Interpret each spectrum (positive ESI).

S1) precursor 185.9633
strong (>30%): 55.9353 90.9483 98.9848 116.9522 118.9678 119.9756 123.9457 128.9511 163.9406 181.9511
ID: Likely inorganic or metal-containing ion. Confidence 0.80. tR 50 s.

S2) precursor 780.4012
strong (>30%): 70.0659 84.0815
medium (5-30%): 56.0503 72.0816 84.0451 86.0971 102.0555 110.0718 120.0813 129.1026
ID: Fragments with one fitting formula: 129.1026 C6H13N2O+, 120.0813 C8H10N+, 110.0718 C5H8N3+, 102.0555 C4H8NO2+, 86.0971 C5H12N+, 84.0815 C5H10N+, 84.0451 C4H6NO+, 72.0816 C4H10N+, 70.0659 C4H8N+, 56.0503 C3H6N+. Often a marker: 110.0718 (histidine immonium), 86.0971 (leucine or isoleucine immonium), 84.0815 (lysine or pipecolate immonium); isomers are possible. tR 136 s.

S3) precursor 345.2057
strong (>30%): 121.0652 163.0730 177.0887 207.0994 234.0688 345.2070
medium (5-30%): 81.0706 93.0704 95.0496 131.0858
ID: Likely formula C21H28O4 ([M+H]+, ion C21H29O4+). tR 156 s.

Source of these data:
Source: Mus musculus
Instrument: Q Exactive Plus
Preparation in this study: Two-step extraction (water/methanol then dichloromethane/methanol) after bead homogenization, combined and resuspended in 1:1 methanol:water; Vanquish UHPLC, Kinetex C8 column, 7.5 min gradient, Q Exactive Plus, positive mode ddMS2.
This injection: treatment: influenza A virus infection; method: C8 reverse phase, positive polarity, ddMS2, Q Exactive Plus; extract: methanol-water then dichloromethane-methanol; material: lung tissue; latitude and longitude as deposited: 35.19 N, 97.44 W; health: influenza
Data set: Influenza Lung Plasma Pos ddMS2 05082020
